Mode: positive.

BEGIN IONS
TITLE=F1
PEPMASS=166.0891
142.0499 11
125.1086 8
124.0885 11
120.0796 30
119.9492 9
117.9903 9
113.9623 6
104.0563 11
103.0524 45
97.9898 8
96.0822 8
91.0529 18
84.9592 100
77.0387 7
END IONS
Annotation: No annotation. RT 253 s.

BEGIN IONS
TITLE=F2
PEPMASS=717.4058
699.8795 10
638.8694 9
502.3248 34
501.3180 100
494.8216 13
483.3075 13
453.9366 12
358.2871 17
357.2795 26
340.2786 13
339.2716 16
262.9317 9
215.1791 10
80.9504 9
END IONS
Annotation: The ion is C36H61O14+. Much of the strong signal is not assigned to this ion. RT 263 s.

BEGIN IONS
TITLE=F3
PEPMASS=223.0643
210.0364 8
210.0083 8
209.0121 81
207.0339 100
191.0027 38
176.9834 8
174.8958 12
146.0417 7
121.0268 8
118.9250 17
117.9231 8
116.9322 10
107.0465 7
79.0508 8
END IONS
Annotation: Best ion formula, uncertain: C9H19S3+. This scan alone may not settle the call. Much of the strong signal is not assigned to this ion. RT 270 s.

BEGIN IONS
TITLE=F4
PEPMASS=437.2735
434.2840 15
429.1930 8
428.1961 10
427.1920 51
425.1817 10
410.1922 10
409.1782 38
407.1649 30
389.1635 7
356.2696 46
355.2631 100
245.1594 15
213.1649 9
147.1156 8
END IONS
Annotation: Best ion formula, uncertain: C25H41O4S+. This scan alone may not settle the call. Much of the strong signal is not assigned to this ion. RT 292 s.

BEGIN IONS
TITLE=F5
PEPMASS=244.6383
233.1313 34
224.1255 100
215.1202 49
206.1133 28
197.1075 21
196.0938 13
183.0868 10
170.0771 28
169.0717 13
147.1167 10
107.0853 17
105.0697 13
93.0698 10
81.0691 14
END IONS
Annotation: No annotation. RT 294 s.

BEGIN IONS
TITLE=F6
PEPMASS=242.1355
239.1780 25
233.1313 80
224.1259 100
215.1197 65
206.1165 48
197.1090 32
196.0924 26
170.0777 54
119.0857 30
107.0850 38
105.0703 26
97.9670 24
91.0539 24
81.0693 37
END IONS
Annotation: Losses from the precursor: H2O to 224.1259, C2H6O to 196.0924. RT 295 s.

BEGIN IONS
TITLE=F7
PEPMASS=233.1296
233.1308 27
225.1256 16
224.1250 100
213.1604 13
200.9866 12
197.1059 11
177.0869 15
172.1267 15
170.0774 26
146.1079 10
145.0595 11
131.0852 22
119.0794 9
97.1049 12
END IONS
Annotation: Small ions: 131.0852 C10H11+. RT 295 s.

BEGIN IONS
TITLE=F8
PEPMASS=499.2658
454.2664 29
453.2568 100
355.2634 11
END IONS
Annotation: Best ion formula, uncertain: C27H40NaO7+. This scan alone may not settle the call. RT 295 s.

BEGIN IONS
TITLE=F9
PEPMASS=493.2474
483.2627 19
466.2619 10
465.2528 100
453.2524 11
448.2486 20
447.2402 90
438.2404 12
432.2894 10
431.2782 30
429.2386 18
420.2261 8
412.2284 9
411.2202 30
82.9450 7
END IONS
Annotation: Best ion formula, uncertain: C27H33N4O5+. This scan alone may not settle the call. RT 296 s.

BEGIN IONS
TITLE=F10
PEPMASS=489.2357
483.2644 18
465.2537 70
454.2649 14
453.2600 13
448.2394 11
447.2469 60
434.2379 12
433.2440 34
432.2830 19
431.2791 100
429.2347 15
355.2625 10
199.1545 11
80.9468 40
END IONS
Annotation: Losses from the precursor: HCl to 453.2600. RT 296 s.

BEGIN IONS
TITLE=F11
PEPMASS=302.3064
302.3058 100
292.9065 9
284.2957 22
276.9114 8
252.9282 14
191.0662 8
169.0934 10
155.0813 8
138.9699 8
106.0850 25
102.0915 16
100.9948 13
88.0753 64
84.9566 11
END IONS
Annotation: C18H40NO2+; most likely C18H39NO2 as [M+H]+. No structure assigned. RT 304 s.

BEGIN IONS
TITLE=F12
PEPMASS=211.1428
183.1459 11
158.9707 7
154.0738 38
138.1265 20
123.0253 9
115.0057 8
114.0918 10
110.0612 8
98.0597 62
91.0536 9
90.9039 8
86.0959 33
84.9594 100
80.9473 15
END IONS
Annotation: Small ions: 114.0918 C6H12NO+, 91.0536 C7H7+, 86.0959 C5H12N+. Possible markers: 86.0959 (leucine or isoleucine immonium). RT 311 s.

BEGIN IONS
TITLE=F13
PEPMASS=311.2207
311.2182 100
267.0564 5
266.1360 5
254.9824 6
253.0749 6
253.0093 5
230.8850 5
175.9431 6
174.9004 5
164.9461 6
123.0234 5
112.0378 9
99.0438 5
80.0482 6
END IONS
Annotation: Best ion formula, uncertain: C16H32NaO4+. This ion alone may not settle the call. RT 312 s.

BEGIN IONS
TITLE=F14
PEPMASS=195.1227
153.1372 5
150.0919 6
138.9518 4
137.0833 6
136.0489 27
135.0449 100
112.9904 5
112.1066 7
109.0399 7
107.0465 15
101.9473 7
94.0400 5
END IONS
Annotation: Small ions: 150.0919 C9H12NO+, 109.0399 C5H5N2O+. RT 316 s.

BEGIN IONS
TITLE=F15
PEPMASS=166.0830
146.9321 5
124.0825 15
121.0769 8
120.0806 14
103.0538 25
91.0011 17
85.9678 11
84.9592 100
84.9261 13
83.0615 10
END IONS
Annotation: Unassigned. RT 318 s.

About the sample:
Source: Cutibacterium acnes
Instrument: maXis
Run details: extract: methanol; method: polar C18 reverse phase, positive ESI, maXis Q-ToF; medium: reinforced clostridial medium with bile salts; time: 72 h anaerobic incubation; strain: Propionibacterium acnes HL025PA1; material: bacterial culture
Data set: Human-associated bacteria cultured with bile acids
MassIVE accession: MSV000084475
